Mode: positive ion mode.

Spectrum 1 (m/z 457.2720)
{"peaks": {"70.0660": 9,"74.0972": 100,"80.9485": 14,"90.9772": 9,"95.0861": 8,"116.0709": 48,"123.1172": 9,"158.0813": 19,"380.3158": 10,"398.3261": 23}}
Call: Composition C26H42KO4+; not identified further. Another ion of the same compound would help confirm this. Much of the strong signal is not assigned to this ion. Retention time: 6.6 min.

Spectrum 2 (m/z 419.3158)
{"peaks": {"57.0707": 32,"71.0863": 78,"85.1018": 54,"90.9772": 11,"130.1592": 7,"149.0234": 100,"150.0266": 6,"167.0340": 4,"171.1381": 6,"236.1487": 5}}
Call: Tentative formulas, best first: C26H43O4+ (score 0.84, explains 68%). Under C26H43O4+: fragments: 171.1381 C10H19O2+, 167.0340 C8H7O4+, 149.0234 C8H5O3+, 85.1018 C6H13+, 71.0863 C5H11+, 57.0707 C4H9+. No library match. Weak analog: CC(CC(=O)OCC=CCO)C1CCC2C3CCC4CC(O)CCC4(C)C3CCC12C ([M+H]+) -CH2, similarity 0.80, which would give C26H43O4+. Retention time: 6.6 min.

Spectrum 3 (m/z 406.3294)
{"peaks": {"360.3236": [100, "C22H43NNaO+ (loss of CH2O2)"],"361.3267": 22,"406.3302": [20, "C23H45NNaO3+ precursor"]}}
Call: Tentative composition C23H45NNaO3+. Estimated probability 0.90. Retention time: 6.6 min.
Ranked candidates for C23H45NO3 [M+Na]+: 11-(dodecanoylamino)undecanoic acid, CCCCCCCCCCCC(=O)NCCCCCCCCCCC(=O)O, p=0.07; 3-(hexadecanoylamino)-5-methylhexanoic acid, CCCCCCCCCCCCCCCC(=O)NC(CC(=O)O)CC(C)C, p=0.04; not listed, p=0.89

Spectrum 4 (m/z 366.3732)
{"peaks": {"57.0707": [47, "C4H9+"],"69.0706": [60, "C5H9+"],"71.0863": [51, "C5H11+"],"81.0705": [58, "C6H9+"],"83.0861": [93, "C6H11+"],"95.0860": [83, "C7H11+"],"97.1017": [100, "C7H13+"],"109.1015": [64, "C8H13+"],"111.1171": [58, "C8H15+"],"135.1169": [57, "C10H15+"]}}
Call: A weak lead: FA 24:1 amide, C24H47NO, [M+H]+. Estimated probability 0.60. Retention time: 6.6 min.

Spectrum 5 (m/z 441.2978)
{"peaks": {"59.0612": 9,"80.9485": 8,"90.9771": 7,"95.0859": [6, "C7H11+"],"165.0907": [7, "C10H13O2+"],"171.0054": 10,"189.0160": [6, "C8H6NaO4+"],"315.1566": [31, "C17H24NaO4+"],"340.3207": 5,"441.2970": [100, "C26H42NaO4+ precursor"]}}
Call: Tentatively Diisononyl phthalate, CC(C)CCCCCCOC(=O)c1ccccc1C(=O)OCCCCCCC(C)C or a related isomer (C26H42O4, [M+Na]+). Likely class: Benzene and substituted derivatives. Estimated probability 0.58. Retention time: 6.6 min.
Ranked candidates for C26H42O4 [M+Na]+: Diisononyl phthalate, CC(C)CCCCCCOC(=O)c1ccccc1C(=O)OCCCCCCC(C)C, p=0.38; bis(4,6-dimethylheptyl) benzene-1,2-dicarboxylate, CC(C)CC(C)CCCOC(=O)c1ccccc1C(=O)OCCCC(C)CC(C)C, p=0.05; Bis(3,5,5-trimethylhexyl) phthalate, CC(CCOC(=O)c1ccccc1C(=O)OCCC(C)CC(C)(C)C)CC(C)(C)C, p=0.05; CCCCCCCCCOC(=O)c1ccccc1C(=O)OCCC(C)CC(C)(C)C, p=0.05; CCCCC(C)CCCOC(=O)c1ccccc1C(=O)OCCCCCCC(C)C, p=0.03; not listed, p=0.44

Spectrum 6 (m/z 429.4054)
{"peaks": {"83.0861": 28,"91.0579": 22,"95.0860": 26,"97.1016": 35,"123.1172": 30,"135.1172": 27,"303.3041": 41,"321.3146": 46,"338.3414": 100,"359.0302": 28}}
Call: Tentative composition C25H53N2O3+. This scan alone may not settle the call. Retention time: 6.6 min.

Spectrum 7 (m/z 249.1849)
{"peaks": {"79.0548": 2,"118.0779": 3,"133.1012": [5, "C10H13+"],"150.0675": [44, "C9H10O2+•"],"151.0708": 4,"160.1246": [16, "C12H16+•"],"161.0960": [100, "C11H13O+ (loss of C5H12O)"],"162.0993": 10,"176.1196": 7,"225.0429": 2}}
Call: Ion C16H25O2+, likely [M+H]+ of C16H24O2; structure open. Estimated probability 0.86. Retention time: 6.7 min.

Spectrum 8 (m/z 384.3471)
{"peaks": {"83.0861": [89, "C6H11+"],"95.0861": [53, "C7H11+"],"97.1017": [81, "C7H13+"],"109.1015": [39, "C8H13+"],"111.1173": [61, "C8H15+"],"121.1016": [38, "C9H13+"],"135.1169": [48, "C10H15+"],"149.1324": [40, "C11H17+"],"324.3257": 100,"338.3419": [54, "C22H44NO+ (loss of CH2O2)"]}}
Call: Composition C23H46NO3+; not identified further. Estimated probability 0.99. Retention time: 6.7 min.

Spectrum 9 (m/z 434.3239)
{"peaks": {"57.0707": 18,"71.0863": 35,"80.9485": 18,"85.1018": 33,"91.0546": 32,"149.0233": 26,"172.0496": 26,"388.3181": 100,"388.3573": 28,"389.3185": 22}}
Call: Small ions: 91.0546 C7H7+, 85.1018 C6H13+, 71.0863 C5H11+, 57.0707 C4H9+. No confident formula. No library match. Retention time: 6.7 min.

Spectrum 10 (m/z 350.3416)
{"peaks": {"69.0706": [3, "C5H9+"],"83.0862": [1, "C6H11+"],"86.0970": [23, "C5H12N+"],"90.9772": 4,"97.1018": [1, "C7H13+"],"112.0760": [15, "C6H10NO+"],"154.1228": [2, "C9H16NO+"],"168.1385": [2, "C10H18NO+"],"182.1543": [2, "C11H20NO+"],"350.3417": [100, "C23H44NO+ precursor"]}}
Call: Likely the lipid FA 18:1 amide of piperidine (C23H43NO, [M+H]+). Estimated probability 0.82. Retention time: 6.7 min.

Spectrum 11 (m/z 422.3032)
{"peaks": {"57.0707": [13, "C4H9+"],"68.0741": 19,"71.0863": [17, "C5H11+"],"80.9485": 13,"85.1017": [14, "C6H13+"],"102.0918": [16, "C5H12NO+"],"149.0237": 16,"283.2628": 23,"340.3210": [100, "C21H42NO2+ (loss of C2H3KO)"],"341.3247": 20}}
Call: Tentative composition C23H45KNO3+. Another ion of the same compound would help confirm this. Estimated probability 0.87. Retention time: 6.7 min.

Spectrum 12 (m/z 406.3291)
{"peaks": {"98.1028": 2,"98.1098": 3,"360.3235": [100, "C22H43NNaO+ (loss of CH2O2)"],"361.3271": 23,"406.3290": [19, "C23H45NNaO3+ precursor"]}}
Call: Tentative composition C23H45NNaO3+. This scan alone may not settle the call. Estimated probability 0.82. Retention time: 6.8 min.
Ranked candidates for C23H45NO3 [M+Na]+: Serinolamide A, CCCCCCCCCCCCCC=CCCC(=O)N(C)C(CO)COC, p=0.19; 11-(dodecanoylamino)undecanoic acid, CCCCCCCCCCCC(=O)NCCCCCCCCCCC(=O)O, p=0.03; not listed, p=0.78

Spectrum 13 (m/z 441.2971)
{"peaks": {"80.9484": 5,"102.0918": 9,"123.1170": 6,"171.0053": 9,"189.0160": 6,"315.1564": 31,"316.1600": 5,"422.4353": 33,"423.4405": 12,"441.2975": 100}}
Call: Composition C26H42NaO4+; not identified further. Retention time: 6.8 min.

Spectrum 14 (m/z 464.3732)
{"peaks": {"57.0707": [39, "C4H9+"],"71.0862": [93, "C5H11+"],"80.9485": 21,"85.1017": [69, "C6H13+"],"89.0602": 50,"90.9770": 26,"120.9956": 38,"133.0858": 26,"149.0234": [100, "C8H5O3+"],"202.1077": [17, "C9H16NO4+"]}}
Call: Tentative composition C28H50NO4+. Estimated probability 0.56. Retention time: 6.8 min.

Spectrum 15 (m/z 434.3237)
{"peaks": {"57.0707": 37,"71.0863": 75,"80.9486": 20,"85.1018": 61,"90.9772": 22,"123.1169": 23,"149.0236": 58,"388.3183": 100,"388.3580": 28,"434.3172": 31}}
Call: Small ions: 85.1018 C6H13+, 71.0863 C5H11+, 57.0707 C4H9+. Tentative formulas, best first: C24H45NNaO4+ (score 0.08, explains 71%). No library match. Retention time: 6.9 min.

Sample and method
Sample origin: Mus musculus
Instrument: Q Exactive Plus
Run details: strain: Neuro-2a; treatment: untreated control; material: cells; dose: 0
Data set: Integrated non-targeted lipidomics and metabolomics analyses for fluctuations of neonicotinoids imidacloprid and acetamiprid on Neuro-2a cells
